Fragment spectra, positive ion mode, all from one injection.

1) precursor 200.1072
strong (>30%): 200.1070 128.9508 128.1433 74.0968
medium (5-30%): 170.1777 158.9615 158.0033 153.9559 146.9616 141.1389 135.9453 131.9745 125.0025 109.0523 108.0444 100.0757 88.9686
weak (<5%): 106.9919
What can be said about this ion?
Ion formula probably C13H14NO+. This spectrum alone may not be enough to confirm it. Some main peaks are unassigned, so the spectrum may be mixed. Retention time: 4.3 min.

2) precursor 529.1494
strong (>30%): 277.0854 [C18H13O3+] 267.0644 [C16H11O4+] 217.0499 [C12H9O4+]
medium (5-30%): 278.0897 268.0683 218.0525 189.0559
weak (<5%): 477.5440 475.1188 [C30H19O6+ loss of 3 H2O] 450.0190 226.1952 192.9998 162.1755 75.9517
Best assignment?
Ion formula probably C30H25O9+. This ion alone may not settle the call. Confidence 0.64. Retention time: 5.0 min.

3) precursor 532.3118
strong (>30%): 203.1796 [C15H23+] 133.0493 [C5H9O4+] 119.0857 [C9H11+] 115.0390 [C5H7O3+] 105.0700 [C8H9+] 97.0285 [C5H5O2+] 87.0440 [C4H7O2+] 69.0339 [C4H5O+]
medium (5-30%): 184.0740 [C9H12O4+•] 161.1316 [C12H17+] 150.0760 [C5H12NO4+] 147.1166 [C11H15+] 145.0490 [C6H9O4+] 133.1011 [C10H13+] 120.0893 95.0854 [C7H11+] 85.0286 [C4H5O2+] 81.0698 [C6H9+]
Annotation?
Likely formula C26H42O10 ([M+NH4]+, ion C26H46NO10+). Confidence 0.88. Retention time: 4.2 min.

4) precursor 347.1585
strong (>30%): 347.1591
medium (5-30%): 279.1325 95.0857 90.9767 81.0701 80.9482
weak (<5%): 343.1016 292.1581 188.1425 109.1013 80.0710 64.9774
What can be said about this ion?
Low-mass fragments fit 109.1013 C8H13+, 95.0857 C7H11+, 81.0701 C6H9+. Formula: undetermined. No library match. Retention time: 5.1 min.

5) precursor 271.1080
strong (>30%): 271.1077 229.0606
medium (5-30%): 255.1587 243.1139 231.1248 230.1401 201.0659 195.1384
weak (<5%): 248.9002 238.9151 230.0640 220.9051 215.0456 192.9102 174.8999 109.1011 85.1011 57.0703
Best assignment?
Precursor loses CO to 243.1139, C3H6 to 229.0606. Low-mass fragments fit 109.1011 C8H13+, 85.1011 C6H13+, 57.0703 C4H9+. Formula: undetermined. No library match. Retention time: 4.7 min.

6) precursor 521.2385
strong (>30%): 153.0183 [C7H5O4+] 119.0856 [C9H11+]
medium (5-30%): 120.0890 105.0698 [C8H9+] 81.0337 [C5H5O+]
weak (<5%): 470.0193 287.0771 269.0636 141.9100 133.1013 121.0831 99.0440 [C5H7O2+] 93.8898 79.9799 58.9029 57.9126
Annotation?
Ion formula probably C27H37O10+. Confidence 0.64. Retention time: 4.2 min.

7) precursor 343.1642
strong (>30%): 132.0443 [C8H6NO+]
medium (5-30%): 297.1233 [C17H17N2O3+ loss of C2H6O] 287.2207 251.0810 178.0869 [C10H12NO2+] 133.0478 109.1015 [C8H13+] 95.0856 [C7H11+] 89.0598 83.0857 [C6H11+] 81.0701 [C6H9+]
weak (<5%): 150.0546 [C8H8NO2+] 135.1172 [C10H15+] 133.0859 123.1169 97.0648 85.1013 69.0703
What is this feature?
[M+H]+ of C19H22N2O4; a weak lead is CCOC(=O)Nc1ccccc1Cc1ccccc1NC(=O)OCC or something close to it. Confidence 0.52. Retention time: 4.7 min.
Candidates for C19H22N2O4 [M+H]+, with the chance of each: CCOC(=O)Nc1ccccc1Cc1ccccc1NC(=O)OCC (0.31) | CCOC(=O)Nc1ccc(Cc2ccc(NC(=O)OCC)cc2)cc1 (0.26) | CCOC(=O)Nc1ccc(Cc2ccccc2NC(=O)OCC)cc1 (0.06) | something else (0.37)

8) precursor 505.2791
strong (>30%): 389.1969 [C22H29O6+] 373.1652 [C21H25O6+] 371.1848 [C22H27O5+] 221.0446 [C11H9O5+] 219.1740 [C15H23O+] 165.1273 [C11H17O+] 153.0184 [C7H5O4+] 95.0855 [C7H11+] 81.0701 [C6H9+]
medium (5-30%): 487.2704 [C28H39O7+ loss of H2O] 391.1734 [C21H27O7+] 372.1899 195.0277 [C9H7O5+] 177.0546 [C10H9O3+] 109.1012 [C8H13+] 107.0857 [C8H11+] 71.0858 [C5H11+] 67.0546 [C5H7+]
What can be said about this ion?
Ion formula probably C28H41O8+. Confidence 0.75. Retention time: 5.0 min.

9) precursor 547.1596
strong (>30%): 277.0856 [C18H13O3+] 255.0649 [C15H11O4+] 217.0497 [C12H9O4+]
medium (5-30%): 547.1590 [precursor] 493.1276 [C30H21O7+ loss of 3 H2O] 476.1229 475.1168 [C30H19O6+ loss of H8O4] 278.0898 265.0857 [C17H13O3+] 263.0693 [C17H11O3+] 257.0802 [C15H13O4+] 256.0709 253.0860 [C16H13O3+] 239.0703 [C15H11O3+] 218.0531 163.0389 [C9H7O3+]
weak (<5%): 293.0803 279.0642
Best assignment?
Ion formula probably C30H27O10+. Confidence 0.71. Retention time: 5.0 min.
Candidates for C30H26O10 [M+H]+, with the chance of each: Oc1ccc(C2CC(c3cc4c(c(O)c3O)OC(c3ccc(O)cc3)C(O)C4O)c3ccc(O)c(O)c3O2)cc1 (0.14) | something else (0.86)

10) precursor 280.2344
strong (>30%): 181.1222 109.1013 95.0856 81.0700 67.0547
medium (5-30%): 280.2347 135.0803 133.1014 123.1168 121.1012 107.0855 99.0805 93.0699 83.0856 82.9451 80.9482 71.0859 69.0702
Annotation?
Ion formula probably C18H31O2+. The selected precursor is its M+1 isotope peak. Confidence 0.77. Retention time: 4.9 min.

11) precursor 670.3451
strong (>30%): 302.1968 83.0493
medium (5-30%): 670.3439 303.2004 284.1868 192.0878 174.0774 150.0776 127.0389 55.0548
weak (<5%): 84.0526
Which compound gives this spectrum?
Low-mass fragments fit 83.0493 C5H7O+, 55.0548 C4H7+. Formula: undetermined. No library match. Retention time: 4.7 min.

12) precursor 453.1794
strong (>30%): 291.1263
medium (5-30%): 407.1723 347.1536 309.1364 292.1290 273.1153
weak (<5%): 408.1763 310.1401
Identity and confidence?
Precursor loses C6H10O5 to 291.1263, C6H12O6 to 273.1153. Formula: undetermined. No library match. Retention time: 4.3 min.

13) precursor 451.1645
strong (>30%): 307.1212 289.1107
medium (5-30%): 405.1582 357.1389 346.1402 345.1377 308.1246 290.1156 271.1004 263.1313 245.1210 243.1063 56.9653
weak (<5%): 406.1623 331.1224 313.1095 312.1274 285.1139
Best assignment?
Precursor loses CH2O2 to 405.1582, C6H10O5 to 289.1107. Tentative formulas, best first: C20H27N4O6S+ 0.32. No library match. Retention time: 4.2 min.

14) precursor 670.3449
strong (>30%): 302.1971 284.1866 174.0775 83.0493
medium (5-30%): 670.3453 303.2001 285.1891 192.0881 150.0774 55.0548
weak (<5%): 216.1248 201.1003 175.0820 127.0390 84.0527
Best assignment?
Low-mass fragments fit 83.0493 C5H7O+, 55.0548 C4H7+. Formula: undetermined. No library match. Retention time: 4.2 min.

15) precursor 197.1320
strong (>30%): 197.1321 [precursor] 182.1092 [C14H14+•] 169.1010 [C13H13+ loss of C2H4] 155.0856 [C12H11+ loss of C3H6] 153.1387 113.9636 105.0700 [C8H9+ loss of C7H8]
medium (5-30%): 172.9773 168.1621 156.0932 [C12H12+•] 154.1420 149.9612 131.9742 95.0854 [C7H11+] 93.0700 [C7H9+] 91.0545 [C7H7+] 83.0858 [C6H11+] 72.9374
Identity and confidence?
Composition C15H17+; not identified further. This ion alone may not settle the call. Confidence 0.98. Retention time: 4.2 min.

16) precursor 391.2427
strong (>30%): 391.2454 [precursor] 149.0233 [C8H5O3+]
medium (5-30%): 369.1936 351.1848 167.0342 [C8H7O4+] 150.0268 71.0858 [C5H11+] 57.0704 [C4H9+]
weak (<5%): 325.2042
Identity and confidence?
Ion formula probably C21H36NaO5+. A better scan would help confirm this. Confidence 0.70. Retention time: 5.1 min.

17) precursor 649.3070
strong (>30%): 211.0367 [C6H12O6P+] 155.0104 [C3H8O5P+]
medium (5-30%): 501.7616 291.0020 [C6H13O9P2+] 234.9761 [C3H9O8P2+] 173.0200 [C3H10O6P+] 137.0013 98.9841 [H4O4P+] 95.0853 [C7H11+]
weak (<5%): 599.2860 301.6721 188.9903 154.9582 127.1553 111.0857
What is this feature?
Ion formula probably C27H55O13P2+. Confidence 0.61. Retention time: 4.9 min.

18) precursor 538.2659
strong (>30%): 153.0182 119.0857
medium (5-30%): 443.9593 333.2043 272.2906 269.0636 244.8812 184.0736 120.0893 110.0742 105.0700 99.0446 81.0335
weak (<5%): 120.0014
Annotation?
Low-mass fragments fit 119.0857 C9H11+, 105.0700 C8H9+, 99.0446 C5H7O2+. Formula: undetermined. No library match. Retention time: 4.2 min.

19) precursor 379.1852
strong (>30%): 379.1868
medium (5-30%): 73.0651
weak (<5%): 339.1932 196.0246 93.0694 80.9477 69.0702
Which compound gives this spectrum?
Low-mass fragments fit 93.0694 C7H9+, 73.0651 C4H9O+, 69.0702 C5H9+. Tentative formulas, best first: C19H27N2O6+ 0.22. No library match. Retention time: 5.2 min.

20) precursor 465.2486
strong (>30%): 183.0288 [C8H7O5+]
medium (5-30%): 429.2262 [C25H33O6+ loss of 2 H2O] 411.2155 [C25H31O5+ loss of 3 H2O] 293.1372 [C16H21O5+] 275.1277 [C16H19O4+] 205.0491 [C11H9O4+] 181.0133 [C8H5O5+] 165.0547 [C9H9O3+] 133.0647 [C9H9O+]
weak (<5%): 447.3434 257.1176 184.0320 165.0179 134.0678 109.1014 95.0853 [C7H11+] 83.0856 55.0547
Which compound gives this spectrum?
Ion formula probably C25H37O8+. A better scan would help confirm this. Confidence 0.52. Retention time: 4.5 min.

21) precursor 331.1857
strong (>30%): 331.1868 [precursor] 240.2689 91.0543 [C7H7+] 85.0650 [C5H9O+]
medium (5-30%): 295.2263 279.2311 277.2161 207.1239 165.1135 149.0599 [C9H9O2+] 124.0868 113.0959 [C7H13O+] 95.0856 [C7H11+] 93.0698 [C7H9+] 81.0700 [C6H9+] 67.0546 [C5H7+] 58.0656 57.0704 [C4H9+]
Identity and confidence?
Ion formula probably C18H28NaO4+. A better scan would help confirm this. Confidence 0.71. Retention time: 5.0 min.

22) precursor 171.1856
strong (>30%): 142.1465 130.0611 100.1121 [C6H14N+ loss of C4H9N] 89.0710
medium (5-30%): 171.1854 [precursor] 148.9773 113.1073 [C6H13N2+ loss of C4H10] 101.1156 88.9526 72.0810 [C4H10N+ loss of C6H13N] 72.0447
weak (<5%): 143.1501 128.1432 86.0964 83.0858 [C6H11+ loss of C4H12N2] 55.0547 [C4H7+]
Best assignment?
Likely formula C10H22N2 ([M+H]+, ion C10H23N2+). Confidence 0.87. Retention time: 5.0 min.

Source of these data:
Source: Mus musculus
Instrument: Q Exactive
Study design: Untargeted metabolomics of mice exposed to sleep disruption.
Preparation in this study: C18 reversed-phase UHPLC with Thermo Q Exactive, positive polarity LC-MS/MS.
Treatment: sleep disruption (group not specified)
Strain: C57BL/6N
Method: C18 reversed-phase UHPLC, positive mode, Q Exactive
Title: ONR MouseStudy
Keywords: Sleep disruption
